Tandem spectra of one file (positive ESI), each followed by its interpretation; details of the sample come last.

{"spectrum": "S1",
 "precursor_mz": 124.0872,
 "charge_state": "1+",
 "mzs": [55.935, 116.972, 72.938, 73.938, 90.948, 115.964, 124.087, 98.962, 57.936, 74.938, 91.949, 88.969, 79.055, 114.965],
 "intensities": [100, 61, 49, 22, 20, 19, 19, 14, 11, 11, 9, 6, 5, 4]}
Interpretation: Reads as inorganic or metal-containing ion. Estimated probability 0.80. tR 10.2 min.

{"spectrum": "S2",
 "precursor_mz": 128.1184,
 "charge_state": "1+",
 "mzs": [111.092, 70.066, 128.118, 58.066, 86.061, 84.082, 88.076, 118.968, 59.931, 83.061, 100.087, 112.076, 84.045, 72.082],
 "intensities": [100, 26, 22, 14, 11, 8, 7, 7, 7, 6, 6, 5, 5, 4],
 "ion": ["C6H11N2+", "C4H8N+", "C6H14N3+ precursor", "C3H8N+", "", "C5H10N+", "", "", "", "C4H7N2+", "C4H10N3+", "", "", "C4H10N+"]}
Interpretation: C6H14N3+; most likely C6H13N3 as [M+H]+. No structure assigned. Estimated probability 0.84. tR 10.5 min.

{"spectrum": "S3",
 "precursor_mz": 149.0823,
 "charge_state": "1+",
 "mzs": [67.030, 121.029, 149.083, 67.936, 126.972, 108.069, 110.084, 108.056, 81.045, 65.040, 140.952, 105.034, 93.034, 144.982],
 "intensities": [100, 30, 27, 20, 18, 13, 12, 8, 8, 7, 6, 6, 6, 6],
 "ion": ["C3H3N2+", "", "C7H9N4+ precursor", "", "", "", "", "C5H6N3+", "C4H5N2+", "C5H5+", "", "", "", ""]}
Interpretation: Ion formula C7H9N4+; adduct and structure open. A better scan would help confirm this. Estimated probability 0.95. tR 10.6 min.
Structure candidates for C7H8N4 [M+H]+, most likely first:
  (2,6-dimethylpyrimidin-4-yl)cyanamide, Cc1cc(NC#N)nc(C)n1 33%
  5,7-dimethyl-[1,2,4]triazolo[1,5-a]pyrimidine, Cc1cc(C)n2ncnc2n1 7%
  (4,6-Dimethylpyrimidin-2-yl)cyanamide, Cc1cc(C)nc(NC#N)n1 5%
  not listed 55%

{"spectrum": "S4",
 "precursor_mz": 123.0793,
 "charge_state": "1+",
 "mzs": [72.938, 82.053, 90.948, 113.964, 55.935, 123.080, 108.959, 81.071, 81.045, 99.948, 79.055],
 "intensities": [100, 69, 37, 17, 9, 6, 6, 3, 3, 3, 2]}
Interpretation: Tentative composition C8H11O+. The call may need more than this one scan. Some main peaks are unassigned, so the spectrum may be mixed. tR 10.6 min.

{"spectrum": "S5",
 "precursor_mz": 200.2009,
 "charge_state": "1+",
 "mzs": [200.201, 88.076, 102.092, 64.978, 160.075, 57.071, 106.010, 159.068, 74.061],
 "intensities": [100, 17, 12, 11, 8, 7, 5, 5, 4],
 "ion": ["C12H26NO+ precursor", "C4H10NO+", "C5H12NO+", "", "", "C4H9+", "", "", "C3H8NO+"]}
Interpretation: [M+H]+ of C12H25NO; probably Dodecanamide, CCCCCCCCCCCC(N)=O or a near isomer. Estimated probability 0.77. tR 10.7 min.
Structure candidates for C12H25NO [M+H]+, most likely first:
  Dodecanamide, CCCCCCCCCCCC(N)=O 77%
  not listed 23%

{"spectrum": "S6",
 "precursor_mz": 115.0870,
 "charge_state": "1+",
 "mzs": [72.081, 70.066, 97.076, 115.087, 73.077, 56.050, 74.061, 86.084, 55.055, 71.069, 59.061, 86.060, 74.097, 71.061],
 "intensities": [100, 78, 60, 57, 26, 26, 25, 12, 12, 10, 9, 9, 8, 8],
 "ion": ["C4H10N+", "C4H8N+", "C5H9N2+", "C5H11N2O+ precursor", "C3H9N2+", "C3H6N+", "C3H8NO+", "", "C4H7+", "", "C2H7N2+", "C4H8NO+", "", "C3H7N2+"]}
Interpretation: C5H11N2O+; most likely C5H10N2O as [M+H]+. No structure assigned. Estimated probability 0.86. tR 10.8 min.

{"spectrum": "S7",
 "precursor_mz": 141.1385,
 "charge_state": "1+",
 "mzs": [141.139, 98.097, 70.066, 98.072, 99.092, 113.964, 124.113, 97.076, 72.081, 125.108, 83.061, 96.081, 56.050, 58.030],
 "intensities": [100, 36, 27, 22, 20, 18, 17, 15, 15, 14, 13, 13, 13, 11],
 "ion": ["C8H17N2+ precursor", "C6H12N+", "C4H8N+", "", "C5H11N2+", "", "C8H14N+", "C5H9N2+", "C4H10N+", "C7H13N2+", "C4H7N2+", "C6H10N+", "C3H6N+", ""]}
Interpretation: C8H17N2+; most likely C8H16N2 as [M+H]+. No structure assigned. Estimated probability 0.79. tR 11.0 min.

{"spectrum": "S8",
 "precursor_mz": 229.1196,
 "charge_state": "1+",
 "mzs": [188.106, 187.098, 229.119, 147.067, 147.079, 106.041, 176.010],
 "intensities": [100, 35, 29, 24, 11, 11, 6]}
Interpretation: Formula candidates: C10H17N2O4+ (92% of fragment height). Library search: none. tR 11.2 min.

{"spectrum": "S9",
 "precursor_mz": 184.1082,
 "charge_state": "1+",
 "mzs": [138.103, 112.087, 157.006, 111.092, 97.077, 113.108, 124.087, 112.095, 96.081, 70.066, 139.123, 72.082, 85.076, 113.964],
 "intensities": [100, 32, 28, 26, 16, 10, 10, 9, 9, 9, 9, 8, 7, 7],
 "ion": ["C7H12N3+", "C5H10N3+", "", "C6H11N2+", "C5H9N2+", "C6H13N2+", "C6H10N3+", "", "C6H10N+", "C4H8N+", "", "C4H10N+", "C4H9N2+", ""]}
Interpretation: C8H14N3O2+; most likely C8H13N3O2 as [M+H]+. No structure assigned. Estimated probability 0.85. tR 11.3 min.
Structure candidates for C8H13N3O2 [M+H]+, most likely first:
  2-[2-(1H-imidazol-5-yl)ethylamino]propanoic acid, CC(NCCc1cnc[nH]1)C(=O)O 15%
  2-(dimethylamino)-3-(1H-imidazol-5-yl)propanoic acid, CN(C)C(Cc1cnc[nH]1)C(=O)O 3%
  2-(ethylamino)-3-(1H-imidazol-5-yl)propanoic acid, CCNC(Cc1cnc[nH]1)C(=O)O 3%
  not listed 79%

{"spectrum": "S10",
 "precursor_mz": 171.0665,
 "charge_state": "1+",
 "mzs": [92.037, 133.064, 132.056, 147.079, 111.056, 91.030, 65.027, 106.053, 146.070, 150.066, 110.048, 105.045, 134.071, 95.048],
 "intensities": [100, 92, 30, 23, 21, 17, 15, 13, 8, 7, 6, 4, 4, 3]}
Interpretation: Formula candidates: C9H7N4+ (68% of fragment height). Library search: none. tR 11.3 min.

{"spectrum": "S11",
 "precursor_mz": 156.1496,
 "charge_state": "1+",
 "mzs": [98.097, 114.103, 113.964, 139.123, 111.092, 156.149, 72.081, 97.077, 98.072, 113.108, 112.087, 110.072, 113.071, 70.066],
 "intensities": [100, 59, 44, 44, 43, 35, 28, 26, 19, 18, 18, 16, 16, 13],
 "ion": ["C6H12N+", "C5H12N3+", "", "C8H15N2+", "C6H11N2+", "C8H18N3+ precursor", "C4H10N+", "C5H9N2+", "C4H8N3+", "C6H13N2+", "C5H10N3+", "", "", "C4H8N+"]}
Interpretation: C8H18N3+; most likely C8H17N3 as [M+H]+. No structure assigned. Estimated probability 0.86. tR 11.5 min.

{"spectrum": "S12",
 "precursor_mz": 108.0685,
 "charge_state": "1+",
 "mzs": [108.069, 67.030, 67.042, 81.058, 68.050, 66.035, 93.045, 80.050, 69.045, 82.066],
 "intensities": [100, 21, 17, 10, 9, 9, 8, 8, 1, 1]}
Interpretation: Losses from the precursor: HCN to 81.058. By mass alone: 67.030 C3H3N2+. No confident formula. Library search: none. tR 11.5 min.

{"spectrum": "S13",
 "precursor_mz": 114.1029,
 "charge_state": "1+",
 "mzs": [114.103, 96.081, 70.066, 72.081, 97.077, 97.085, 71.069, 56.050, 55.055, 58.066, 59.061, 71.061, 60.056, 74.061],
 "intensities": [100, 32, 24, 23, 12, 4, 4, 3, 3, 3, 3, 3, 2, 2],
 "ion": ["C5H12N3+ precursor", "", "C4H8N+", "C4H10N+", "C5H9N2+", "", "", "C3H6N+", "C4H7+", "C3H8N+", "C2H7N2+", "C3H7N2+", "", ""]}
Interpretation: Ion formula C5H12N3+; adduct and structure open. Estimated probability 1.00. tR 11.8 min.

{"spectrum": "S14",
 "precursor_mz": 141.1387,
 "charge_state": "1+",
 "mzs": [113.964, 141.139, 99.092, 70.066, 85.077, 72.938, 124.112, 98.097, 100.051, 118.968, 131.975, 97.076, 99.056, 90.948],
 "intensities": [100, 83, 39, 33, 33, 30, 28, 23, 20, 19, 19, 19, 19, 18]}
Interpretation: C8H17N2+; most likely C8H16N2 as [M+H]+. No structure assigned. tR 12.0 min.

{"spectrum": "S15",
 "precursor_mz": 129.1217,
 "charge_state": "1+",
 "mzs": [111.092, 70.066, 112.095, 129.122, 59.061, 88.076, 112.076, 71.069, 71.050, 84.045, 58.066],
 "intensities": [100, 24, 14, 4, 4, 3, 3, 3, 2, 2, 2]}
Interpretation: Ion formula C6H14N3+; adduct and structure open. The selected precursor is its M+1 isotope peak. Estimated probability 0.98. tR 12.3 min.

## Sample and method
Mass spectrometer: Q Exactive
Run type: blank
Study: samples run for paper
MassIVE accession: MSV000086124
